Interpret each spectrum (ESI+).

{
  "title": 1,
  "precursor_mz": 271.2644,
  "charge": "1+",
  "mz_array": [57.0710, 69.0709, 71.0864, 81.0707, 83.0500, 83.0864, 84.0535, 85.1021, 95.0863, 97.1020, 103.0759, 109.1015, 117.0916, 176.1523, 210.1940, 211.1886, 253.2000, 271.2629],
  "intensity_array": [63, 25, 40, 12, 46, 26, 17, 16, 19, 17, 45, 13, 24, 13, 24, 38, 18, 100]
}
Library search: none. No formula scored well. Small ions: 117.0916 C6H13O2+, 103.0759 C5H11O2+, 97.1020 C7H13+, 85.1021 C6H13+, 83.0864 C6H11+, 71.0864 C5H11+, 69.0709 C5H9+. RT = 58.6 min

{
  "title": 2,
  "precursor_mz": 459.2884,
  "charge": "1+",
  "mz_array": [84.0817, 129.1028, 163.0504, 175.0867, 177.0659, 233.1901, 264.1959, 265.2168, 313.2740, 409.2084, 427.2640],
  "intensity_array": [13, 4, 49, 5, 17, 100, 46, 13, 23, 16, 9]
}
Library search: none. No formula scored well. Small ions: 84.0817 C5H10N+. RT = 58.3 min

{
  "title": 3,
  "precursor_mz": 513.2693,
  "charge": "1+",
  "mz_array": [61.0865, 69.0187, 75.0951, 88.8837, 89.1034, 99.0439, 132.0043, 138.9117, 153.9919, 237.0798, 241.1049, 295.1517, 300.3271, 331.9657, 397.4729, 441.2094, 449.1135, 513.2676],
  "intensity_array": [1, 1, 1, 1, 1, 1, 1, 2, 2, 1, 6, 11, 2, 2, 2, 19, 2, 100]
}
Ion formula C24H42NaO10+; adduct and structure open. Another ion of the same compound would help confirm this. RT = 55.9 min

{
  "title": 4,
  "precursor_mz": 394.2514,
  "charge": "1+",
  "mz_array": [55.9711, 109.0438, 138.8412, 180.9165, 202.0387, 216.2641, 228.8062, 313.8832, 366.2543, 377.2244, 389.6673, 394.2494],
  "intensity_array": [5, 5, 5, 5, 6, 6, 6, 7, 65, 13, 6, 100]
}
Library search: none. No formula scored well. Mass differences fit NH3 to 377.2244. RT = 54.7 min

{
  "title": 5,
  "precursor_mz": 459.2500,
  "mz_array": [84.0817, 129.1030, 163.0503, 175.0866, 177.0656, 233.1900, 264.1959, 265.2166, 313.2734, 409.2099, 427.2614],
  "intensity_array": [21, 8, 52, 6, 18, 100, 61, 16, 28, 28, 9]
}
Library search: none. No formula scored well. Small ions: 129.1030 C6H13N2O+, 84.0817 C5H10N+. Possible markers: 84.0817 (lysine or pipecolate immonium). RT = 58.2 min

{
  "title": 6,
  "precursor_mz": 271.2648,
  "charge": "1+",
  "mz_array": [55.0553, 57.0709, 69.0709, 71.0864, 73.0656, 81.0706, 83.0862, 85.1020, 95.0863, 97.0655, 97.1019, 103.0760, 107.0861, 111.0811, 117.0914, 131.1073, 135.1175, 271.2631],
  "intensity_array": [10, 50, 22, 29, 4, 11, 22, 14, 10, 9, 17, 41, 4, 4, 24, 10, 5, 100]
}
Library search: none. No formula scored well. Small ions: 131.1073 C7H15O2+, 117.0914 C6H13O2+, 103.0760 C5H11O2+, 97.1019 C7H13+, 85.1020 C6H13+, 83.0862 C6H11+, 73.0656 C4H9O+, 71.0864 C5H11+, 69.0709 C5H9+. RT = 56.7 min

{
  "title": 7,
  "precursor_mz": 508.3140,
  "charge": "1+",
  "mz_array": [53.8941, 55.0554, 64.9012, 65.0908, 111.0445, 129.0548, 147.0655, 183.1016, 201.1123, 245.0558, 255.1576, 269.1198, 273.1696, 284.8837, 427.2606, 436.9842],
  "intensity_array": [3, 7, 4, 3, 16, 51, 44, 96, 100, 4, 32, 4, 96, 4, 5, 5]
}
Ion formula C24H46NO10+; adduct and structure open. Another ion of the same compound would help confirm this. RT = 55.9 min

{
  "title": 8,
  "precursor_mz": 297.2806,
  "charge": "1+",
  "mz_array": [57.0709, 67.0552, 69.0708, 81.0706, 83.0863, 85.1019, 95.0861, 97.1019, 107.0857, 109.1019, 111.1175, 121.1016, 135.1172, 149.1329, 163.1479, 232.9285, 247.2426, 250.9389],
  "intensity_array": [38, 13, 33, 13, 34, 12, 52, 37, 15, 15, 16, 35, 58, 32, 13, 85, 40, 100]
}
Ion formula C19H37O2+; adduct and structure open. Estimated probability 0.93. RT = 54.3 min.
Peak formulas, by exact mass: 57.0709 = C4H9+; 67.0552 = C5H7+; 69.0708 = C5H9+; 81.0706 = C6H9+; 83.0863 = C6H11+; 85.1019 = C6H13+; 95.0861 = C7H11+; 97.1019 = C7H13+; 107.0857 = C8H11+; 109.1019 = C8H13+; 111.1175 = C8H15+; 121.1016 = C9H13+; 135.1172 = C10H15+; 149.1329 = C11H17+; 247.2426 = C18H31+ loss of CH6O2

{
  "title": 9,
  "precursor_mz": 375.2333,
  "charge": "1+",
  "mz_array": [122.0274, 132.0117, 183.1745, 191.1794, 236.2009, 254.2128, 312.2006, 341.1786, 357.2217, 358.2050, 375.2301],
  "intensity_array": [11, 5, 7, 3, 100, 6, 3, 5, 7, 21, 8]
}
Ion C18H35N2O4S+, likely [M+H]+ of C18H34N2O4S; structure open. RT = 58.7 min

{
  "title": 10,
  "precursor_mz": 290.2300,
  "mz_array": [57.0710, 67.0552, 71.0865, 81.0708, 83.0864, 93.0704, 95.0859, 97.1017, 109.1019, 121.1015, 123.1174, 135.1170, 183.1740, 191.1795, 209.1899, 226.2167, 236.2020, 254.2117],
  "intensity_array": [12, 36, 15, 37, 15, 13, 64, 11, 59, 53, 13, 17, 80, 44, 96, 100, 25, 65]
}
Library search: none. No formula scored well. Small ions: 83.0864 C6H11+, 81.0708 C6H9+, 71.0865 C5H11+, 67.0552 C5H7+. RT = 57.5 min

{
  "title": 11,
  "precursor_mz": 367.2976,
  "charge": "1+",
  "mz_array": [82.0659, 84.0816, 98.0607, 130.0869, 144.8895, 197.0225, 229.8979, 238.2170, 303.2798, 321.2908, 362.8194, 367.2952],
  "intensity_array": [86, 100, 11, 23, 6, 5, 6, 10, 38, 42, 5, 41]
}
Ion formula probably C21H39N2O3+. Estimated probability 0.62. RT = 58.8 min.
Peak formulas, by exact mass: 82.0659 = C5H8N+; 84.0816 = C5H10N+; 98.0607 = C5H8NO+; 130.0869 = C6H12NO2+; 238.2170 = C15H28NO+; 321.2908 = C20H37N2O+ loss of CH2O2; 367.2952 = precursor

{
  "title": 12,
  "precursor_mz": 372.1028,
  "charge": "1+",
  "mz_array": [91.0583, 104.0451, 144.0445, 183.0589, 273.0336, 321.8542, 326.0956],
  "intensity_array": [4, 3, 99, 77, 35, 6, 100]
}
Ion C18H18N3O4S+, likely [M+H]+ of C18H17N3O4S; structure open. Estimated probability 1.00. RT = 55.4 min.
Peak formulas, by exact mass: 144.0445 = C9H6NO+; 183.0589 = C8H11N2OS+; 273.0336 = C13H9N2O3S+ loss of C5H9NO
Possible structures for C18H17N3O4S [M+H]+ (probability): CC(C)C(NC(=O)c1csc(C(=O)c2c[nH]c3ccccc23)n1)C(=O)O (in silico), p=23%; something else, p=77%

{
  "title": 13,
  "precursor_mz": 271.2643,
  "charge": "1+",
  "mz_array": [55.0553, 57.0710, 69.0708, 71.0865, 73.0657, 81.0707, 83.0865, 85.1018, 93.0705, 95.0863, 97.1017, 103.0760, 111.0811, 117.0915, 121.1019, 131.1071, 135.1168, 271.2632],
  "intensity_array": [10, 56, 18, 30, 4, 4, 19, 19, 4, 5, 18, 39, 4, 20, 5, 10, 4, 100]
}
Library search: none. No formula scored well. Small ions: 117.0915 C6H13O2+, 103.0760 C5H11O2+, 97.1017 C7H13+, 85.1018 C6H13+, 83.0865 C6H11+, 73.0657 C4H9O+, 71.0865 C5H11+, 69.0708 C5H9+. RT = 55.9 min

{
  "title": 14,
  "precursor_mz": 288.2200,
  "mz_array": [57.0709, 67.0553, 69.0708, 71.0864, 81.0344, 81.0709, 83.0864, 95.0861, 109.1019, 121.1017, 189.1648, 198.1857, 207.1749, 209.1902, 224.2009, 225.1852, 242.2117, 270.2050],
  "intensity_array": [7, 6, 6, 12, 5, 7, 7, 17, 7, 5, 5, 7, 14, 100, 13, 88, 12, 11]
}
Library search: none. No formula scored well. Small ions: 109.1019 C8H13+, 95.0861 C7H11+, 83.0864 C6H11+, 81.0709 C6H9+, 71.0864 C5H11+, 69.0708 C5H9+, 67.0553 C5H7+. RT = 58.1 min

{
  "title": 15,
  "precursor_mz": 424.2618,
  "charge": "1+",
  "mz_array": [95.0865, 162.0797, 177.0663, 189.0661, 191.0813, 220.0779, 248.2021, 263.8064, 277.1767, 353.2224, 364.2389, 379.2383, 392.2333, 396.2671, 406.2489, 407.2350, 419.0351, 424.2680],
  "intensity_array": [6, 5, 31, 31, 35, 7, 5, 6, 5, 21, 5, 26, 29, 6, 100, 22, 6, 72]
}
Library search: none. No formula scored well. Mass differences fit NH3 to 407.2350. Small ions: 95.0865 C7H11+. RT = 58.6 min

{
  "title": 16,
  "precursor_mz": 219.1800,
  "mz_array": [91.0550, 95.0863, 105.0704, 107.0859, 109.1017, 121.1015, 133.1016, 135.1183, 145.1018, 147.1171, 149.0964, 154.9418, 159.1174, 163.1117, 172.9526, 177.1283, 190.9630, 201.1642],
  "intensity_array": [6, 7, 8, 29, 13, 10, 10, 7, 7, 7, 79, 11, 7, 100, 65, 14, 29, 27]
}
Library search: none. No formula scored well. RT = 55.8 min

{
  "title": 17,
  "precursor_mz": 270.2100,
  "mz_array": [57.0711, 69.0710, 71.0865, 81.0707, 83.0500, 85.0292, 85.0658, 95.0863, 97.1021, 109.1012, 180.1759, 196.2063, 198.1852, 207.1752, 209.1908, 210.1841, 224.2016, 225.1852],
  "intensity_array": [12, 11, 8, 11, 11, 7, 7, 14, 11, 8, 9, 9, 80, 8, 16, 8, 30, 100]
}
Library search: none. No formula scored well. RT = 57.4 min

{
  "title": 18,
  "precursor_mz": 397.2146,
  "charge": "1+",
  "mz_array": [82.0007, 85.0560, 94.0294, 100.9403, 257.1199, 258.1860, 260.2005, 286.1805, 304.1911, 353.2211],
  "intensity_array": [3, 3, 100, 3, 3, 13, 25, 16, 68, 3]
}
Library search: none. Tentative formulas, best first: C18H34N2NaO4S+ 0.15. Small ions: 94.0294 C5H4NO+. RT = 56.3 min

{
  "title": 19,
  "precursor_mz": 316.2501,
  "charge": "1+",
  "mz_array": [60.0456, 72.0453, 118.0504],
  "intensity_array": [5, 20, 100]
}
Ion formula probably C17H34NO4+. Estimated probability 0.81. RT = 57.7 min.
Peak formulas, by exact mass: 60.0456 = C2H6NO+; 72.0453 = C3H6NO+; 118.0504 = C4H8NO3+

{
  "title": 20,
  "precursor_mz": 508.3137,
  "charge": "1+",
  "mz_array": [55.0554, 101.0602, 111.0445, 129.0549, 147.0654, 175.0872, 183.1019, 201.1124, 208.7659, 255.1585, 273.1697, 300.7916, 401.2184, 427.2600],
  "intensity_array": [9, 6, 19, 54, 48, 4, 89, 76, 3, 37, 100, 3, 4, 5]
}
Ion C24H46NO10+, likely [M+NH4]+ of C24H42O10; structure open. RT = 55.3 min

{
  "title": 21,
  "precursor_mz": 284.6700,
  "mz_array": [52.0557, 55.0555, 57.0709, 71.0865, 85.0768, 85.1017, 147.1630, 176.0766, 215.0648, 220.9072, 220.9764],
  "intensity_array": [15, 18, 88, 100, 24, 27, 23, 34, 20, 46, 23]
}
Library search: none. No formula scored well. Small ions: 71.0865 C5H11+. RT = 58.4 min

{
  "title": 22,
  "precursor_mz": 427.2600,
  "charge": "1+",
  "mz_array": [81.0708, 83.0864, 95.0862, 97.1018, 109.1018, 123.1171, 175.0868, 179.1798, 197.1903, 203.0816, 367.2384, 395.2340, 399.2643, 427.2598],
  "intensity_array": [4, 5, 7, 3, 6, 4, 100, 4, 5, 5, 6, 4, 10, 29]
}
Ion formula probably C25H35N2O4+. This scan alone may not settle the call. Estimated probability 0.74. RT = 55.7 min.
Peak formulas, by exact mass: 83.0864 = C6H11+; 95.0862 = C7H11+; 109.1018 = C8H13+; 175.0868 = C10H11N2O+; 179.1798 = C13H23+; 197.1903 = C13H25O+; 427.2598 = precursor

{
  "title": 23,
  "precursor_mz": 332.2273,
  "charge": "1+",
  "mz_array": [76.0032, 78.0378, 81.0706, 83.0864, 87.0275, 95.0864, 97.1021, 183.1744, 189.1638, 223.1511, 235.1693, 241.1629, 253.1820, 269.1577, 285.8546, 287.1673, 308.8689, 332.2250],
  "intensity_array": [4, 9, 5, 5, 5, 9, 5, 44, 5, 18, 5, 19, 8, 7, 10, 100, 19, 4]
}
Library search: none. No formula scored well. Small ions: 97.1021 C7H13+, 95.0864 C7H11+, 81.0706 C6H9+. RT = 56.8 min

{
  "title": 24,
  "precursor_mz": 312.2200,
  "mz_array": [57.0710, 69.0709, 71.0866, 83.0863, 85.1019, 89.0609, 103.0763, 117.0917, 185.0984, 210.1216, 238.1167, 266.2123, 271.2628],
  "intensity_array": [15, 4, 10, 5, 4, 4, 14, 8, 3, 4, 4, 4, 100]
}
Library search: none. No formula scored well. Small ions: 103.0763 C5H11O2+, 71.0866 C5H11+. RT = 57.7 min

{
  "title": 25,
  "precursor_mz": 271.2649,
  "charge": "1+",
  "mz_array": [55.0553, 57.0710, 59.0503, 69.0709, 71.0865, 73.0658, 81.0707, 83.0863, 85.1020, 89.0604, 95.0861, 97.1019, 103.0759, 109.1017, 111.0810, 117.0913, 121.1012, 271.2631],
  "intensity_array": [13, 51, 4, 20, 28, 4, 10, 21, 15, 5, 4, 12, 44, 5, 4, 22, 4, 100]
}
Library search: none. No formula scored well. Small ions: 103.0759 C5H11O2+, 97.1019 C7H13+, 89.0604 C4H9O2+, 85.1020 C6H13+, 83.0863 C6H11+, 73.0658 C4H9O+, 71.0865 C5H11+, 69.0709 C5H9+. RT = 57.6 min

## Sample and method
Species: Streptomyces coelicolor
Instrument: Diones UltiMate 3000
Preparation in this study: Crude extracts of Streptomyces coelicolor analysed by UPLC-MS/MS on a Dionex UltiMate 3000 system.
Data set: Streptomyces data August 2019
